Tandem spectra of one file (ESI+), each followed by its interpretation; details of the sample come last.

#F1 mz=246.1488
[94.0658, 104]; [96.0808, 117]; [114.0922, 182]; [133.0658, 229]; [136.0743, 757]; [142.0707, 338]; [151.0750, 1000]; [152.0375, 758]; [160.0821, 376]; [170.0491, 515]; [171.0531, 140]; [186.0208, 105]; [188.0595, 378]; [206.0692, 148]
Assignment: By mass alone: 114.0922 C6H12NO+, 96.0808 C6H10N+, 94.0658 C6H8N+. RT 1.0 min.

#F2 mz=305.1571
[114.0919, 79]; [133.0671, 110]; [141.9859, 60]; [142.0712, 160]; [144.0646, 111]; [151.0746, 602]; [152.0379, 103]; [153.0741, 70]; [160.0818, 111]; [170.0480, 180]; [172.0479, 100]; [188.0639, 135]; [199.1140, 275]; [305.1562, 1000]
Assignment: No annotation. RT 1.2 min.

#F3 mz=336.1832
[102.0908, 70] [C5H12NO+]; [120.9743, 51]; [158.1533, 164] [C9H20NO+ (loss of C9H7ClN2)]; [164.0251, 79]; [179.0363, 358] [C9H8ClN2+ (loss of C9H19NO)]; [181.0323, 51]; [191.0368, 118] [C10H8ClN2+ (loss of C8H19NO)]; [193.0293, 64]; [223.1058, 46]; [247.0988, 1000] [C14H16ClN2+ (loss of C4H11NO)]; [248.1021, 263]; [249.0962, 342]; [250.0976, 120]; [336.1798, 117] [C18H27ClN3O+ (precursor)]
Assignment: Tentatively Hydroxychloroquine, CCN(CCO)CCCC(C)Nc1ccnc2cc(Cl)ccc12 (C18H26ClN3O, [M+H]+). Likely class: Quinolines and derivatives. RT 1.9 min.
Ranked candidates for C18H26ClN3O [M+H]+: Hydroxychloroquine, CCN(CCO)CCCC(C)Nc1ccnc2cc(Cl)ccc12: 58%; CCN(CCO)CCCC(C)Nc1ccnc2ccc(Cl)cc12: 4%; other: 38%

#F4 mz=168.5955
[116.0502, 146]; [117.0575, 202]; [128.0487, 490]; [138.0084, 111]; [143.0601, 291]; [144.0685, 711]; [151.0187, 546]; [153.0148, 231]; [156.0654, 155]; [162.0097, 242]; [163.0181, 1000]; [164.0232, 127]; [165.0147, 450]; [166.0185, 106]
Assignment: No annotation. RT 2.1 min.

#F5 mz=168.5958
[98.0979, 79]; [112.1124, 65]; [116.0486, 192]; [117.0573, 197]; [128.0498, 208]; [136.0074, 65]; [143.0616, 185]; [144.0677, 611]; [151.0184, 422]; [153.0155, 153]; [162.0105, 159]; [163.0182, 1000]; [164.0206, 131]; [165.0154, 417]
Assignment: Unassigned. RT 2.1 min.

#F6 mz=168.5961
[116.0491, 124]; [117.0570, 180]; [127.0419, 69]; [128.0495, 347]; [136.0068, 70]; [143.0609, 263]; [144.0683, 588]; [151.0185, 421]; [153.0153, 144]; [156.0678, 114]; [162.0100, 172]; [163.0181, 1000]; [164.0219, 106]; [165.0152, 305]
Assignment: Unknown. RT 2.1 min.

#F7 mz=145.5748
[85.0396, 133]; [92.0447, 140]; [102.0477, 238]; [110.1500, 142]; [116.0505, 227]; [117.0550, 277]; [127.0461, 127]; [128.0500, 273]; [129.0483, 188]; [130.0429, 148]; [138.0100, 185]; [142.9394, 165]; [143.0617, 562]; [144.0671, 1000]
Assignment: Unknown. RT 2.1 min.

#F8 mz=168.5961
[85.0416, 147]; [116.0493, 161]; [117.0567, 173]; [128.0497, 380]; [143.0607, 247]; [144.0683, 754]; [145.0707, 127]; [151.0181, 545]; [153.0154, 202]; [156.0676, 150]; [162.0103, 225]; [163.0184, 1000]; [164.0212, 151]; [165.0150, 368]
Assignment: Unassigned. RT 2.2 min.

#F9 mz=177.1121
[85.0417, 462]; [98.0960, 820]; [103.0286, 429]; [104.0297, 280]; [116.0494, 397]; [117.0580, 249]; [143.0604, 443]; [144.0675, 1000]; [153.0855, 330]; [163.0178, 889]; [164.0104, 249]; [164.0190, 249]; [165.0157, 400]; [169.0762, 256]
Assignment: By mass alone: 116.0494 C8H6N+, 98.0960 C6H12N+. RT 2.4 min.

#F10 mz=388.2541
[129.1011, 132]; [130.0868, 85]; [133.0852, 1000] [C6H13O3+ (piece *CCOCCOCCO)]; [134.0874, 74]; [147.1160, 62] [C11H15+]; [177.1127, 446] [C8H17O4+ (piece *CCOCCOCCOCCO)]; [178.1161, 64]; [185.1311, 78] [C14H17+]; [195.1225, 66] [C8H19O5+ (piece *OCCOCCOCCOCCO)]; [205.0875, 93]; [221.1409, 85]; [283.1697, 81]; [327.1989, 112] [C14H31O8+ (piece *OCCOCCOCCOCCOCCOCCOCCO)]; [371.2285, 199] [C16H35O9+ (loss of NH3)]
Assignment: Likely Octaethylene glycol, OCCOCCOCCOCCOCCOCCOCCOCCO (C16H34O9, [M+NH4]+). RT 2.4 min.
Ranked candidates for C16H34O9 [M+NH4]+: Octaethylene glycol, OCCOCCOCCOCCOCCOCCOCCOCCO: 78%; other: 22%

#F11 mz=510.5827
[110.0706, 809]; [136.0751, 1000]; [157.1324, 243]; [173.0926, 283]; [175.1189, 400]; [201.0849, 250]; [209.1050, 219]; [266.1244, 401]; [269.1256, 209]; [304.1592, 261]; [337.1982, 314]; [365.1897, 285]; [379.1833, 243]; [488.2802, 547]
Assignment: Unassigned. RT 2.4 min.

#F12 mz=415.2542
[133.0856, 1000] [C6H13O3+]; [147.1193, 126]; [154.1222, 96]; [177.1109, 434] [C8H17O4+]; [184.0715, 148]; [185.0822, 92] [C9H13O4+]; [186.0827, 116]; [193.1251, 88]; [196.1868, 86]; [201.1244, 97]; [204.1355, 142]; [205.0605, 101]; [291.1298, 98]; [351.2026, 89] [C16H31O8+ (loss of C2H8O2)]
Assignment: Tentatively Nonaethylene glycol, OCCOCCOCCOCCOCCOCCOCCOCCOCCO (C18H38O10, [M+H]+). A better scan would help confirm this. RT 2.5 min.
Ranked candidates for C18H38O10 [M+H]+: Nonaethylene glycol, OCCOCCOCCOCCOCCOCCOCCOCCOCCO: 68%; other: 32%

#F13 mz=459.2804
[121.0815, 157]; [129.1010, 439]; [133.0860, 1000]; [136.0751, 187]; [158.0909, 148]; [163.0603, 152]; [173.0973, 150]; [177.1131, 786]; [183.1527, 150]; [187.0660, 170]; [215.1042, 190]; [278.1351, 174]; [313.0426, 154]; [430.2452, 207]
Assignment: No confident match or formula. RT 2.6 min.

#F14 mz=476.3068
[128.0739, 83]; [129.0983, 83]; [131.0726, 92]; [133.0866, 1000] [C6H13O3+]; [134.0877, 90]; [177.1127, 419] [C8H17O4+]; [179.1239, 90]; [187.1441, 126]; [226.1216, 82] [C15H16NO+]; [263.0370, 80]; [283.1726, 103] [C12H27O7+ (loss of C8H19NO4)]; [328.2038, 81]; [341.1781, 100]; [459.2811, 120] [C20H43O11+ (loss of NH3)]
Assignment: Tentatively decaethylene glycol, OCCOCCOCCOCCOCCOCCOCCOCCOCCOCCO (C20H42O11, [M+NH4]+). RT 2.6 min.
Ranked candidates for C20H42O11 [M+NH4]+: decaethylene glycol, OCCOCCOCCOCCOCCOCCOCCOCCOCCOCCO: 53%; other: 47%

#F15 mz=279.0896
[131.0558, 22]; [144.0698, 62]; [149.0239, 33]; [162.0098, 20]; [163.0215, 20]; [179.0374, 1000] [C9H8ClN2+ (loss of C5H8O2)]; [180.0405, 103]; [181.0345, 316]; [182.0355, 21]; [205.0539, 20]; [261.0781, 50] [C14H14ClN2O+ (loss of H2O)]; [263.0948, 38]; [264.0943, 24]; [279.0894, 303] [C14H16ClN2O2+ (precursor)]
Assignment: Ion C14H16ClN2O2+, likely [M+H]+ of C14H15ClN2O2; structure open. Likely class: Quinolines and derivatives. RT 2.7 min.
Ranked candidates for C14H15ClN2O2 [M+H]+: 4-[(5-chloroquinolin-8-yl)amino]pentanoic acid, CC(CCC(=O)O)Nc1ccc(Cl)c2cccnc12: 13%; 4-[(7-chloroquinolin-4-yl)amino]pentanoic acid, CC(CCC(=O)O)Nc1ccnc2cc(Cl)ccc12: 12%; other: 75%

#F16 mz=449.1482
[133.0662, 160]; [134.0676, 45]; [147.1157, 53] [C11H15+]; [148.1188, 47]; [151.0153, 79] [C4H8O4P+]; [163.0154, 107] [C5H8O4P+]; [175.0168, 55]; [260.9943, 65] [C5H11O8P2+ (loss of C14H20)]; [331.2129, 52]; [337.0235, 1000] [C11H15O8P2+ (loss of C8H16)]; [337.0789, 71]; [338.0253, 80]; [393.0872, 621] [C15H23O8P2+ (loss of C4H8)]; [394.0898, 74]
Assignment: Best ion formula, uncertain: C19H31O8P2+. A better scan would help confirm this. RT 4.1 min.
Ranked candidates for C19H30O8P2 [M+H]+: CC(C)(C)c1ccc(OP2(=O)OCC3(COP(=O)(O)OC3)CO2)c(C(C)(C)C)c1: 32%; other: 68%

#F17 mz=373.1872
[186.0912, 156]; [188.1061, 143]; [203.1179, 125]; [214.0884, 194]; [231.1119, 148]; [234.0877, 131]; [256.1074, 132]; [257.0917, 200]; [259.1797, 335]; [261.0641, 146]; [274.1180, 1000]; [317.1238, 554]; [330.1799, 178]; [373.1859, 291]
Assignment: Probably not a sample metabolite as such: calcium adduct ion, CaC15H31N3O5+. RT 4.2 min.

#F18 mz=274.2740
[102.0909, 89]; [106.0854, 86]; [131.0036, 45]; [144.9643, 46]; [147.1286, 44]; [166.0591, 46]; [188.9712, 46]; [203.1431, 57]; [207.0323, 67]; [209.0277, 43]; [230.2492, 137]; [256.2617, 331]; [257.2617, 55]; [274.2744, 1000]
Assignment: Best ion formula, uncertain: C16H36NO2+. RT 4.2 min.

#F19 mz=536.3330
[104.1076, 180] [C5H14NO+]; [133.0682, 65]; [150.0362, 61]; [173.0784, 48]; [176.9174, 48]; [184.0737, 1000]; [185.0759, 154]; [208.0489, 48]; [215.8854, 51]; [251.1277, 48] [C14H19O4+]; [387.7151, 51]; [518.3248, 111] [C26H49NO7P+ (loss of H2O)]; [519.3244, 60]; [534.3124, 111]
Assignment: Tentatively CCCCCC=CCC=CCCCCCCCC(=O)OCC(COP(=O)([O-])OCC[N+](C)(C)C)OO or a related isomer (C26H50NO8P, [M+H]+). Likely class: Glycerophospholipids. RT 4.2 min.

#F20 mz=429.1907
[105.0699, 120] [C8H9+]; [111.0637, 62]; [123.0816, 95] [C8H11O+]; [133.0646, 1000] [C9H9O+]; [134.0714, 157]; [137.1043, 79]; [204.0884, 70]; [212.1603, 63]; [226.9704, 58]; [244.9548, 58]; [248.1599, 58]; [290.8986, 63]; [369.2081, 63]; [403.1974, 60]
Assignment: Best ion formula, uncertain: C24H29O7+. RT 4.3 min.

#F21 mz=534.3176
[104.1056, 83] [C5H14NO+]; [133.1034, 61]; [145.0219, 61]; [160.0514, 76]; [166.0639, 75]; [177.1125, 82] [C8H17O4+]; [184.0443, 68]; [184.0733, 1000]; [233.0680, 92]; [258.1023, 86]; [280.3440, 65]; [351.1447, 60]; [361.0696, 61]; [534.3189, 102] [C26H49NO8P+ (precursor)]
Assignment: Best ion formula, uncertain: C26H49NO8P+. RT 4.4 min.

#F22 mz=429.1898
[99.0105, 100]; [123.0823, 87]; [133.0646, 1000] [C9H9O+]; [137.0624, 103]; [152.1250, 100]; [159.0370, 94]; [172.9947, 91]; [175.0768, 88]; [180.0429, 92]; [261.1513, 105]; [271.1353, 101]; [319.1955, 97]; [381.2450, 97]; [385.1555, 110]
Assignment: Best ion formula, uncertain: C24H29O7+. A better scan would help confirm this. RT 4.4 min.

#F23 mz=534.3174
[124.0834, 82]; [124.9979, 136]; [145.0840, 85]; [155.0120, 89]; [163.1163, 87]; [174.0695, 93]; [184.0724, 1000]; [192.1018, 95] [C11H14NO2+]; [211.0702, 96]; [219.0765, 87] [C9H16O4P+]; [293.2528, 95]; [321.2428, 102] [C20H33O3+]; [424.2234, 87]; [520.3383, 125]
Assignment: A weak lead: PC 18:2, C26H48NO8P, [M+H]+. RT 4.5 min.

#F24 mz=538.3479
[104.1064, 269] [C5H14NO+]; [133.0844, 234]; [174.0919, 108] [C11H12NO+]; [175.1215, 112]; [177.1129, 96] [C8H17O4+]; [184.0734, 1000]; [197.1160, 168] [C11H17O3+]; [258.1087, 135] [C8H21NO6P+]; [307.1971, 112]; [313.2015, 99] [C17H29O5+]; [337.2734, 119] [C21H37O3+]; [364.2494, 140]; [439.7484, 95]; [520.3392, 285] [C26H51NO7P+ (loss of H2O)]
Assignment: A weak lead: LPC 18:1;O, C26H52NO8P, [M+H]+. RT 4.5 min.

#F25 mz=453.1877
[107.0851, 39] [C8H11+]; [133.0655, 159] [C9H9O+]; [135.0805, 27] [C9H11O+]; [136.0682, 25]; [216.0782, 24]; [223.0466, 25]; [285.1101, 30]; [287.1140, 53] [C13H19O7+ (loss of C11H11Na)]; [303.1184, 50] [C15H20NaO5+ (loss of C9H10O2)]; [319.1163, 88]; [320.1183, 31]; [335.0773, 47]; [400.6947, 25]; [453.1872, 1000] [C24H30NaO7+ (precursor)]
Assignment: Best ion formula, uncertain: C24H30NaO7+. A better scan would help confirm this. RT 4.5 min.

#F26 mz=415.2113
[103.0574, 77]; [105.0657, 82]; [119.0853, 1000] [C9H11+]; [120.0896, 181]; [131.9106, 51]; [131.9426, 51]; [133.0622, 130]; [135.0809, 80] [C9H11O+]; [141.0234, 46]; [159.0170, 47]; [185.0820, 45] [C9H13O4+]; [295.1955, 75]; [305.1380, 46] [C17H21O5+ (loss of C7H10O)]; [339.2134, 48]
Assignment: Best ion formula, uncertain: C24H31O6+. A better scan would help confirm this. RT 4.7 min.

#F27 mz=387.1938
[147.1178, 27]; [175.0161, 1000] [C6H8O4P+]; [176.0189, 59]; [181.0248, 20]; [227.0468, 68] [C10H12O4P+ (loss of C9H20O2)]; [231.0781, 120] [C10H16O4P+ (loss of C9H16O2)]; [275.0684, 143] [C11H16O6P+ (loss of C8H16)]; [276.0701, 20]; [331.1310, 378] [C15H24O6P+ (loss of C4H8)]; [332.1339, 56]
Assignment: Best ion formula, uncertain: C19H32O6P+. RT 4.8 min.
Ranked candidates for C19H31O6P [M+H]+: CC(C)(C)c1ccc(OP2(=O)OCC(CO)(CO)CO2)c(C(C)(C)C)c1 (in silico): 18%; other: 82%

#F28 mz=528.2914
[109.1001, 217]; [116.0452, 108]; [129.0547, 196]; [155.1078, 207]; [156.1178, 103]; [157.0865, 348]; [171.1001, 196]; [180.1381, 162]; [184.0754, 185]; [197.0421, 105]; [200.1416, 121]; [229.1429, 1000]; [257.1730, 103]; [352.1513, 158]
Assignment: By mass alone: 155.1078 C9H15O2+. RT 5.3 min.

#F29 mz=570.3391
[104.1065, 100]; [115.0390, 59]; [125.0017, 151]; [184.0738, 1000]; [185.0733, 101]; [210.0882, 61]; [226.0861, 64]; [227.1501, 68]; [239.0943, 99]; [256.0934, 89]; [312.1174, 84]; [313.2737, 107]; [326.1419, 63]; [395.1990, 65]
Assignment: By mass alone: 115.0390 C5H7O3+, 104.1065 C5H14NO+. RT 5.4 min.

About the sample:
Species: Homo sapiens
Acquired on: maXis
Preparation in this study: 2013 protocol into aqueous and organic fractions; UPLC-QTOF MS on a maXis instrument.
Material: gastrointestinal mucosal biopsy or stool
Method: organic extract, maXis
Data set: Human dataset
